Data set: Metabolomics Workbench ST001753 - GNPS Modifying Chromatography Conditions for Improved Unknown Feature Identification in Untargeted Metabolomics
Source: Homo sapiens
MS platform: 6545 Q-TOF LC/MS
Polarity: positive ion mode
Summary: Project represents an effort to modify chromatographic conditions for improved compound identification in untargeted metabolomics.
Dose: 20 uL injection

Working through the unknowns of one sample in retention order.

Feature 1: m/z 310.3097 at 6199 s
strong (>30%): 55.054 [C4H7+] 57.071 [C4H9+] 69.070 [C5H9+] 83.086 [C6H11+] 85.102 97.101 [C7H13+] 111.117 [C8H15+] 121.102 [C9H13+] 135.116 [C10H15+] 139.110 268.267 275.273 [C20H35+ (loss of H2O + NH3)]
medium (5-30%): 96.087 109.100
Assignment: Ion formula probably C20H40NO+.

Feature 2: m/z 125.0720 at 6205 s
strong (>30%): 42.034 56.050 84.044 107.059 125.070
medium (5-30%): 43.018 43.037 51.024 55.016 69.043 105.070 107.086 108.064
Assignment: Low-mass fragments fit 56.050 C3H6N+, 51.024 C4H3+, 43.018 C2H3O+, 42.034 C2H4N+.

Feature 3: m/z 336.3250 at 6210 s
strong (>30%): 69.070 [C5H9+] 83.086 [C6H11+] 95.084 [C7H11+] 97.099 109.101 [C8H13+] 319.298 [C22H39O+ (loss of NH3)]
medium (5-30%): 71.086 [C5H11+] 111.117 [C8H15+] 123.118 [C9H15+] 126.092 [C7H12NO+] 128.106 151.097 151.109 210.190
Assignment: A weak lead: FA 22:2 amide, C22H41NO, [M+H]+.

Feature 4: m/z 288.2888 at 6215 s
strong (>30%): 57.070 [C4H9+] 88.076 [C4H10NO+] 106.086 [C4H12NO2+] 116.069 288.290 [C17H38NO2+ precursor]
medium (5-30%): 43.055 [C3H7+] 44.050 [C2H6N+] 45.045 104.070 [C4H10NO2+] 140.077 161.063 172.123 213.148 271.150
Assignment: Composition C17H38NO2+; not identified further.
Candidates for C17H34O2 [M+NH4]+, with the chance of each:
  0.29 Methyl hexadecanoate, CCCCCCCCCCCCCCCC(=O)OC
  0.04 FA 17:0, CCCCCCCCCCCCCCCCC(=O)O
  0.67 not listed

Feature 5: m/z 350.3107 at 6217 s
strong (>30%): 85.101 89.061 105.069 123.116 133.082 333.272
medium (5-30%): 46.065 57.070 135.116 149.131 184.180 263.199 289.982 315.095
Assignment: Low-mass fragments fit 89.061 C4H9O2+, 85.101 C6H13+, 57.070 C4H9+, 46.065 C2H8N+.

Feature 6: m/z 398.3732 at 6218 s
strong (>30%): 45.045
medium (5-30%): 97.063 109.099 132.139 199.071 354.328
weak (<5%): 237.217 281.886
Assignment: Low-mass fragments fit 132.139 C7H18NO+. Formula candidates: C23H48N3O2+, score 0.16.

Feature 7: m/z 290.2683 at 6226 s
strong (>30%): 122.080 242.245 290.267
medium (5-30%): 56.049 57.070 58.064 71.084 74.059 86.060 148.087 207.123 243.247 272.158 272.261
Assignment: Composition C16H36NO3+; not identified further. A better scan would help confirm this.

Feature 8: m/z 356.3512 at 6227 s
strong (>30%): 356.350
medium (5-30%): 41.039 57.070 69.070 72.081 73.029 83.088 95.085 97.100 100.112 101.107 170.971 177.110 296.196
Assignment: Composition C22H46NO2+; not identified further.

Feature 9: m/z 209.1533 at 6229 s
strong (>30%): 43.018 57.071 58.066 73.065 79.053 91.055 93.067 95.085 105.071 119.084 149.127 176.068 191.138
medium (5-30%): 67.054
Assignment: Composition C13H21O2+; not identified further. Some main peaks are unassigned, so the spectrum may be mixed.

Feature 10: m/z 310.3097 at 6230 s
strong (>30%): 57.069 [C4H9+] 69.070 [C5H9+] 71.084 83.086 [C6H11+] 95.085 [C7H11+] 97.100 [C7H13+]
medium (5-30%): 43.056 55.054 [C4H7+] 73.039 85.100 [C6H13+] 107.084 [C8H11+] 139.146 223.092 310.308 [C20H40NO+ precursor]
Assignment: A weak lead: FA 20:1 amide, C20H39NO, [M+H]+.

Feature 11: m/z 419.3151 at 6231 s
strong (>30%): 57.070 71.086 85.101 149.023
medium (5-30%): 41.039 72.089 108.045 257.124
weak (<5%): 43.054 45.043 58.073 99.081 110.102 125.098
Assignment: Formula candidates: C26H43O4+, score 0.83. The first would be C26H42O4 as [M+H]+. If C26H43O4+: assigned ions: 149.023 C8H5O3+, 99.081 C6H11O+, 85.101 C6H13+, 71.086 C5H11+, 57.070 C4H9+, 43.054 C3H7+, 41.039 C3H5+. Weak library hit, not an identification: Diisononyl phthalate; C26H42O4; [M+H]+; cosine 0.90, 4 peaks.

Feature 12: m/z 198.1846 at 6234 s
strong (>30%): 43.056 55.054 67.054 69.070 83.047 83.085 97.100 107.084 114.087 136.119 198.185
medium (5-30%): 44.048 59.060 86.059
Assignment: C12H24NO+; most likely C12H23NO as [M+H]+. No structure assigned.

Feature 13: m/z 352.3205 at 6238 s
strong (>30%): 81.070 [C6H9+] 95.085 [C7H11+] 97.102 [C7H13+] 123.116 [C9H15+]
medium (5-30%): 43.054 [C3H7+] 57.071 [C4H9+] 67.053 [C5H7+] 73.038 109.101 [C8H13+] 173.133 [C13H17+] 175.146 181.157 187.146 335.290
Assignment: Ion formula probably C22H42NO2+.

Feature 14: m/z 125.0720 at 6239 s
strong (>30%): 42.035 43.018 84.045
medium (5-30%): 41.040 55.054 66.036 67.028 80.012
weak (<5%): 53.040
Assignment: Low-mass fragments fit 84.045 C4H6NO+, 67.028 C3H3N2+, 55.054 C4H7+, 43.018 C2H3O+, 42.035 C2H4N+, 41.040 C3H5+.

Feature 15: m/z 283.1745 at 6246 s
strong (>30%): 45.034 [C2H5O+]
medium (5-30%): 43.055 [C3H7+] 71.083 73.040 89.059 [C4H9O2+ (piece *CCOCCO)] 133.084 137.094 160.120 240.089
weak (<5%): 149.025
Assignment: Likely Hexaethylene glycol, OCCOCCOCCOCCOCCOCCO (C12H26O7, [M+H]+). Class: Organooxygen compounds. A better scan would help confirm this.
Candidates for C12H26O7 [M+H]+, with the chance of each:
  0.89 Hexaethylene glycol, OCCOCCOCCOCCOCCOCCO
  0.11 not listed

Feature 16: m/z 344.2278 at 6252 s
strong (>30%): 45.034 [C2H5O+] 45.044 89.060 [C4H9O2+ (piece *CCOCCO)] 133.086 [C6H13O3+ (piece *CCOCCOCCO)]
medium (5-30%): 98.095 123.041 158.007 177.108 240.233 273.266 282.259 298.031
weak (<5%): 210.179
Assignment: C14H30O8, seen as [M+NH4]+; assigned to heptaethylene glycol, OCCOCCOCCOCCOCCOCCOCCO. A better scan would help confirm this.
Candidates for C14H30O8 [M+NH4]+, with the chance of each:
  0.93 heptaethylene glycol, OCCOCCOCCOCCOCCOCCOCCO
  0.07 not listed

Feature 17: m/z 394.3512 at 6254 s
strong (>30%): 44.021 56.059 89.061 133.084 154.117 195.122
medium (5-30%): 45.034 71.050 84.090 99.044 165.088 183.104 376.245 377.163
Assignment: Low-mass fragments fit 89.061 C4H9O2+, 71.050 C4H7O+, 45.034 C2H5O+.

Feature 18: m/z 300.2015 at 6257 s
strong (>30%): 45.034 [C2H5O+] 89.060 [C4H9O2+ (piece *CCOCCO)] 133.087
medium (5-30%): 57.070 [C4H9+] 100.112 121.099 177.113 210.180 212.098 283.146 283.276
weak (<5%): 158.862 283.163
Assignment: Likely Hexaethylene glycol, OCCOCCOCCOCCOCCOCCO (C12H26O7, [M+NH4]+).
Candidates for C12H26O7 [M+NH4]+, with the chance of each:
  0.88 Hexaethylene glycol, OCCOCCOCCOCCOCCOCCO
  0.12 not listed

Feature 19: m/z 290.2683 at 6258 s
strong (>30%): 242.247 [C15H32NO+ (loss of CH4O2)] 290.269 [C16H36NO3+ precursor]
medium (5-30%): 57.070 [C4H9+] 71.086 [C5H11+] 74.060 [C3H8NO+] 85.101 [C6H13+] 88.076 [C4H10NO+] 90.054 100.112 [C6H14N+] 104.069 122.082 [C4H12NO3+] 133.097 209.116 272.260 [C16H34NO2+ (loss of H2O)]
Assignment: [M+H]+ of C16H35NO3; a weak lead is N,N-bis(2-hydroxyethyl)dodecan-1-amine oxide, CCCCCCCCCCCC[N+]([O-])(CCO)CCO or something close to it.
Candidates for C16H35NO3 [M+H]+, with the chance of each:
  0.59 N,N-bis(2-hydroxyethyl)dodecan-1-amine oxide, CCCCCCCCCCCC[N+]([O-])(CCO)CCO
  0.41 not listed

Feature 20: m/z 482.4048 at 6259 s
strong (>30%): 45.046 89.060 133.085 283.173 [C12H27O7+]
medium (5-30%): 45.033 [C2H5O+] 109.100 177.106 181.086 [C10H13O3+] 195.122 [C8H19O5+] 219.170 239.148 [C10H23O6+] 279.153 311.129 422.146
Assignment: C25H56NO7+; most likely C25H52O7 as [M+NH4]+. No structure assigned. A better scan would help confirm this.
Candidates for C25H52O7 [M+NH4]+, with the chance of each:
  0.09 CCCCCCCCCCCCCOCCOCCOCCOCCOCCOCCO
  0.05 CCCCCCCCCCCC(C)OCCOCCOCCOCCOCCOCCO (in silico)
  0.86 not listed

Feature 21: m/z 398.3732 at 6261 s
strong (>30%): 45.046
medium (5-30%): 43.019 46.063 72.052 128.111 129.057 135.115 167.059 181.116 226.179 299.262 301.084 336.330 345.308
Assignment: Low-mass fragments fit 43.019 C2H3O+. Formula candidates: C23H48N3O2+, score 0.08.

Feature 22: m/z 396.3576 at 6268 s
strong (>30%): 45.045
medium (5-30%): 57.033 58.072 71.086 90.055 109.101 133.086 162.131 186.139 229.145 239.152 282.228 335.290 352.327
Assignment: Low-mass fragments fit 109.101 C8H13+, 90.055 C3H8NO2+, 71.086 C5H11+, 57.033 C3H5O+. Formula candidates: C23H46N3O2+, score 0.15.

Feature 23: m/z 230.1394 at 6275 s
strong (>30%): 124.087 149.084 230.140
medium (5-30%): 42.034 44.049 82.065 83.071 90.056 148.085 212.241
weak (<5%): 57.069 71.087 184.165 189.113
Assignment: Composition C12H16N5+; not identified further. A better scan would help confirm this.

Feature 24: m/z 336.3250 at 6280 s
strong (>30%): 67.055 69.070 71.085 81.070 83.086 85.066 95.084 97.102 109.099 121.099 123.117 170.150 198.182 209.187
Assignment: Ion formula probably C22H42NO+.

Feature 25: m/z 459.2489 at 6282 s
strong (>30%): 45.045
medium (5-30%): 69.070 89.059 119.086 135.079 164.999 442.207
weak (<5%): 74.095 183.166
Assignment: Low-mass fragments fit 119.086 C9H11+, 89.059 C4H9O2+, 69.070 C5H9+.

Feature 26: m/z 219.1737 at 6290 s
strong (>30%): 57.070 [C4H9+]
medium (5-30%): 119.085 [C9H11+] 145.099 163.110 219.174 [C15H23O+ precursor]
Assignment: Composition C15H23O+; not identified further. A better scan would help confirm this.
Candidates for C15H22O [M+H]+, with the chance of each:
  0.16 C=C1C=C(C(C)(C)C)C(=O)C(C(C)(C)C)=C1
  0.04 3,5-Di-tert-butylbenzaldehyde, CC(C)(C)c1cc(C=O)cc(C(C)(C)C)c1
  0.80 not listed

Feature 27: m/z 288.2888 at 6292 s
strong (>30%): 106.086 288.290 [C17H38NO2+ precursor]
medium (5-30%): 43.054 [C3H7+] 57.070 [C4H9+] 62.060 70.063 85.101 [C6H13+] 88.078 270.221 271.174
weak (<5%): 71.084 187.092 210.213 227.196
Assignment: Composition C17H38NO2+; not identified further. Class: Fatty Acyls. A better scan would help confirm this.

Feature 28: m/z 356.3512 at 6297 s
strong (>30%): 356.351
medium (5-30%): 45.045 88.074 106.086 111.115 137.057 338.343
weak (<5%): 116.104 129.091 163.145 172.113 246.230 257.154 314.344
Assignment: Composition C22H46NO2+; not identified further.

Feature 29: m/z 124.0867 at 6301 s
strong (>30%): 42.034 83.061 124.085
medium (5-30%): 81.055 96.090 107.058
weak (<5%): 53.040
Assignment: Formula candidates: C6H10N3+, score 0.90. If C6H10N3+: fragment formulas: 83.061 C4H7N2+, 53.040 C4H5+, 42.034 C2H4N+.
